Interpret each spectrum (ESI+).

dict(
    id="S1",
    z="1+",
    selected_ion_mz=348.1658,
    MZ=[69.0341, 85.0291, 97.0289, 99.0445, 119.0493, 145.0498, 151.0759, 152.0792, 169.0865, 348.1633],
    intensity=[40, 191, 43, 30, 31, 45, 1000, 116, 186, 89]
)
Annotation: [M+NH4]+ of C15H22O8; probably COc1cc(CCO)ccc1OC1OC(CO)C(O)C(O)C1O or a near isomer. Class: Organooxygen compounds. (p = 0.80). Observed at 223 s.
Chance of each structure for C15H22O8 [M+NH4]+: COc1cc(CCO)ccc1OC1OC(CO)C(O)C(O)C1O: 0.12; COc1cc(CCOC2OC(CO)C(O)C(O)C2O)ccc1O: 0.08; COc1ccc(CCO)cc1OC1OC(CO)C(O)C(O)C1O (in silico): 0.03; none of these: 0.77

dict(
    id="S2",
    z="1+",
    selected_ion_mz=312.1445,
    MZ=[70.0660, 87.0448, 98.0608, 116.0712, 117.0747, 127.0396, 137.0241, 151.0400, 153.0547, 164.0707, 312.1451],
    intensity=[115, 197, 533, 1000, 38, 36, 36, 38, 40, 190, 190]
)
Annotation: Assigned ions: 116.0712 C5H10NO2+, 98.0608 C5H8NO+, 87.0448 C4H7O2+. C15H22NO6+; most likely C15H21NO6 as [M+H]+. No structure assigned. (p = 0.74). Observed at 221 s.

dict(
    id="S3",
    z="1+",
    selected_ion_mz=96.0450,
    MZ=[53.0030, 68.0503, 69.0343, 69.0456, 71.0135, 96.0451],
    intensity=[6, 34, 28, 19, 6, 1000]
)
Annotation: Assigned ions: 69.0343 C4H5O+, 68.0503 C4H6N+. Tentative composition C5H6NO+. (p = 0.64). Observed at 219 s.

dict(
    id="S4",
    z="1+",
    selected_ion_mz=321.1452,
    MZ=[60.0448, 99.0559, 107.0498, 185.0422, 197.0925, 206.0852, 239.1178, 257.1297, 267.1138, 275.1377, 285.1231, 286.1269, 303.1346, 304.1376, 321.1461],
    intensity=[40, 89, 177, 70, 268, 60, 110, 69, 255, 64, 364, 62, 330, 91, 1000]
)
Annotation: Assigned ions: 303.1346 C16H19N2O4+, 267.1138 C16H15N2O2+, 197.0925 C9H13N2O3+, 107.0498 C7H7O+. C16H21N2O5+; most likely C16H20N2O5 as [M+H]+. No structure assigned. (p = 0.72). Observed at 207 s.
Chance of each structure for C16H20N2O5 [M+H]+: CCN1C(=O)C(C)(C)Oc2cc(NC(=O)CCC(=O)O)ccc21: 0.14; Cc1ncc(CO)c(Cc2nc(C)c(O)c(CO)c2CO)c1O: 0.14; 5-(3-carboxypropanoylamino)-2-piperidin-1-ylbenzoic acid, O=C(O)CCC(=O)Nc1ccc(N2CCCCC2)c(C(=O)O)c1: 0.09; none of these: 0.63

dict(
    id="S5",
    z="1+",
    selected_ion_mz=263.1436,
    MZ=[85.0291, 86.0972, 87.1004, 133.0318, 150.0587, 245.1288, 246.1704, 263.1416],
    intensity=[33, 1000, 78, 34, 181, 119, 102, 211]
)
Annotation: Fragment formulas: 150.0587 C5H12NO2S+, 86.0972 C5H12N+. [M+H]+ of C11H22N2O3S; probably Leu-met, CSCCC(NC(=O)C(N)CC(C)C)C(=O)O or a near isomer. Class: Carboxylic acids and derivatives. (p = 0.72). Observed at 221 s.
Chance of each structure for C11H22N2O3S [M+H]+: Leu-met, CSCCC(NC(=O)C(N)CC(C)C)C(=O)O: 0.13; H-Ile-Met-OH, CCC(C)C(N)C(=O)NC(CCSC)C(=O)O: 0.07; none of these: 0.80

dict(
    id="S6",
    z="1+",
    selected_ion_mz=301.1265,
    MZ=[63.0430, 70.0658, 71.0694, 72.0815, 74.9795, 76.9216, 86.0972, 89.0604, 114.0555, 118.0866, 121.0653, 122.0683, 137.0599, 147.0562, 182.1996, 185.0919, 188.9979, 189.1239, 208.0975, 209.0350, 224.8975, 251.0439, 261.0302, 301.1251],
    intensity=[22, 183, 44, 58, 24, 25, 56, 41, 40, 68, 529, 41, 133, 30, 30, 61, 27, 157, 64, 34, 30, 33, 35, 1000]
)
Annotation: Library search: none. No formula scored well. Small ions: 121.0653 C8H9O+, 118.0866 C5H12NO2+, 86.0972 C5H12N+, 72.0815 C4H10N+, 70.0658 C4H8N+. Possible markers: 70.0658 (proline immonium). Observed at 223 s.

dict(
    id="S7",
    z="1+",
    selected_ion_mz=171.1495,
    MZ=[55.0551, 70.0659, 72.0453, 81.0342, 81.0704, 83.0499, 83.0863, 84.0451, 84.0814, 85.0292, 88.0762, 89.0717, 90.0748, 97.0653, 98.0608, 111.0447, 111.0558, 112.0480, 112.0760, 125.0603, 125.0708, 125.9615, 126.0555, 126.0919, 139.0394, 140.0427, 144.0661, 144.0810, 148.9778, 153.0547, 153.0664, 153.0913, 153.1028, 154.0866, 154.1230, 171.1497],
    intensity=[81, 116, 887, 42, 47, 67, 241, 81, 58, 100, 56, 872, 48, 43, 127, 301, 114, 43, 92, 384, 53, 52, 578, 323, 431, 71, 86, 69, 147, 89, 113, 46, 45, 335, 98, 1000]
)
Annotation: Assigned ions: 89.0717 C3H9N2O+, 72.0453 C3H6NO+. C9H19N2O+; most likely C9H18N2O as [M+H]+. No structure assigned. (p = 0.90). Observed at 223 s.
Chance of each structure for C9H18N2O [M+H]+: 3-Cyclohexyl-1,1-dimethylurea, CN(C)C(=O)NC1CCCCC1: 0.19; none of these: 0.81

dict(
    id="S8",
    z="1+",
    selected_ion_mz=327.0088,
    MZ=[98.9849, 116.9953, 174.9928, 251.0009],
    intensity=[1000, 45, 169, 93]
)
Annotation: Tentative composition C9H19Cl3O4P+. Observed at 208 s.

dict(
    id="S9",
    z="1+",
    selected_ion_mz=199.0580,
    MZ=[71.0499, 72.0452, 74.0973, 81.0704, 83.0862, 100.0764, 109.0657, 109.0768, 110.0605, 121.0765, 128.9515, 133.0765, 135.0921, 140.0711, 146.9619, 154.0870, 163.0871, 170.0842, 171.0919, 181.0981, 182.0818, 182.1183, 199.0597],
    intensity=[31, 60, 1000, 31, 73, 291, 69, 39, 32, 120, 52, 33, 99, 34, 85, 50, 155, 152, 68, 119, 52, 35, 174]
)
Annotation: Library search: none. No formula scored well. Observed at 224 s.

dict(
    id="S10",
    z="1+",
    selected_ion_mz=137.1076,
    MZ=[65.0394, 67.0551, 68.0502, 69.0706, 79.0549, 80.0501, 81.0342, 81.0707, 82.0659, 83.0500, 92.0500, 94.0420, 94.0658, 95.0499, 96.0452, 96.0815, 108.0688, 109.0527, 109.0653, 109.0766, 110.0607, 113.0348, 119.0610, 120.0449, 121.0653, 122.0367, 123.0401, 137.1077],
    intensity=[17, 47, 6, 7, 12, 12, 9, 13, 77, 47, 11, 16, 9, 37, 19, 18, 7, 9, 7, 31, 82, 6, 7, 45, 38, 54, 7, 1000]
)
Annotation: Tentative composition C8H13N2+. This spectrum alone may not be enough to confirm it. Observed at 223 s.

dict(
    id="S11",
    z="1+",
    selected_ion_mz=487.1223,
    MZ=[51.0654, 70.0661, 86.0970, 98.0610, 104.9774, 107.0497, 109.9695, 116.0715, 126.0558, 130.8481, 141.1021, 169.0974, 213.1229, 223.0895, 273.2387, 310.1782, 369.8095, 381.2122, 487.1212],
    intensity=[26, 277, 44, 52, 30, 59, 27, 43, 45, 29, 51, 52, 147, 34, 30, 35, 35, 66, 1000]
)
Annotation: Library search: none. No formula scored well. Small ions: 126.0558 C6H8NO2+, 116.0715 C5H10NO2+, 107.0497 C7H7O+, 98.0610 C5H8NO+, 86.0970 C5H12N+. Possible markers: 86.0970 (leucine or isoleucine immonium). Observed at 218 s.

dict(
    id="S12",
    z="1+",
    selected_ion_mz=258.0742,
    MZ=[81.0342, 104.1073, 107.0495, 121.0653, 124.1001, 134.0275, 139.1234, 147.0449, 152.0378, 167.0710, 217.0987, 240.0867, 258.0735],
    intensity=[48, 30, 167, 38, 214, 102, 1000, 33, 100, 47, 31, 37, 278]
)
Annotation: The ion is C12H13NNaO4+. This ion alone may not settle the call. Much of the strong signal is not assigned to this ion. Observed at 217 s.

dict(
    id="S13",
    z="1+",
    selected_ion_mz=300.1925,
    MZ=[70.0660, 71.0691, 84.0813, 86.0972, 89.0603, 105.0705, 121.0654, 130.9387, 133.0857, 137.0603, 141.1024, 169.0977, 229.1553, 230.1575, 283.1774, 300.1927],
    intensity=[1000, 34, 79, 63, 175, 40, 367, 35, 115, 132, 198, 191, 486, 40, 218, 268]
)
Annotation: Main product ions: 229.1553 C11H21N2O3+, 70.0660 C4H8N+. [M+H]+ of C14H25N3O4; a weak lead is Ala-Pro-Ile, CCC(C)C(NC(=O)C1CCCN1C(=O)C(C)N)C(=O)O or something close to it. (p = 0.52). Observed at 226 s.
Chance of each structure for C14H25N3O4 [M+H]+: Ala-Pro-Ile, CCC(C)C(NC(=O)C1CCCN1C(=O)C(C)N)C(=O)O: 0.28; Ala-Pro-Leu, CC(C)CC(NC(=O)C1CCCN1C(=O)C(C)N)C(=O)O: 0.12; none of these: 0.60

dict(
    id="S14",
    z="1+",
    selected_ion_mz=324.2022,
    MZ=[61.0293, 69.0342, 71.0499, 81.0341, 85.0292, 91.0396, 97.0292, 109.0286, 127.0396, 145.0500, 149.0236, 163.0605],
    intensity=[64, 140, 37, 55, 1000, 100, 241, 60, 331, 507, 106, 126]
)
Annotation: Fragment formulas: 163.0605 C6H11O5+, 145.0500 C6H9O4+, 127.0396 C6H7O3+, 97.0292 C5H5O2+, 85.0292 C4H5O2+, 69.0342 C4H5O+. C14H30NO7+; most likely C14H26O7 as [M+NH4]+. No structure assigned. (p = 0.85). Observed at 223 s.

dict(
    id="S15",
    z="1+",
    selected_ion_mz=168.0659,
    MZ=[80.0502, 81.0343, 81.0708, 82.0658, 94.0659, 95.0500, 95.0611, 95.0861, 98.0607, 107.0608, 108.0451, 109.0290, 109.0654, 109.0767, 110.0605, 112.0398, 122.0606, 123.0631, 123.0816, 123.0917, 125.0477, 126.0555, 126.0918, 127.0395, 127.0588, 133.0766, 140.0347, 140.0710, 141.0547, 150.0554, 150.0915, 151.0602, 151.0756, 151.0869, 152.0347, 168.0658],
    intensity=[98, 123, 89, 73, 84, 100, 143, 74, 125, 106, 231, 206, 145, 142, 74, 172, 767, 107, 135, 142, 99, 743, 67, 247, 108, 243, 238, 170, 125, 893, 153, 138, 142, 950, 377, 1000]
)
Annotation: Assigned ions: 150.0554 C8H8NO2+, 126.0555 C6H8NO2+, 122.0606 C7H8NO+. C8H10NO3+; most likely C8H9NO3 as [M+H]+. No structure assigned. (p = 0.80). Observed at 210 s.
Chance of each structure for C8H9NO3 [M+H]+: 3-Hydroxyacetaminophen, CC(=O)Nc1ccc(O)c(O)c1: 0.12; none of these: 0.88

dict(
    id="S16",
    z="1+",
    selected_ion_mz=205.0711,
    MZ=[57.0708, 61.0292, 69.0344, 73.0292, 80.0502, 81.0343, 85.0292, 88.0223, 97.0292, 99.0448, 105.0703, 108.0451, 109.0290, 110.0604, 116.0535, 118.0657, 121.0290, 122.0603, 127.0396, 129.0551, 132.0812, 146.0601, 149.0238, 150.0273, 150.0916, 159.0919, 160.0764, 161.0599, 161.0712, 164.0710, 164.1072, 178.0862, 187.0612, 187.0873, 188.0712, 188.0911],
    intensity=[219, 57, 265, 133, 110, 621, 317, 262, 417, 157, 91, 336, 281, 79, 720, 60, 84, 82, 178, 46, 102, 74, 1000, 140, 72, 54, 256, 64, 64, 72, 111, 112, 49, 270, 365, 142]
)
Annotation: Peaks explained: 109.0290 C6H5O2+, 97.0292 C5H5O2+, 85.0292 C4H5O2+, 81.0343 C5H5O+. The ion is C8H13O6+. Observed at 225 s.

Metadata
Organism: Cyrtopodium glutiniferum
Instrument: Q Exactive Plus
Preparation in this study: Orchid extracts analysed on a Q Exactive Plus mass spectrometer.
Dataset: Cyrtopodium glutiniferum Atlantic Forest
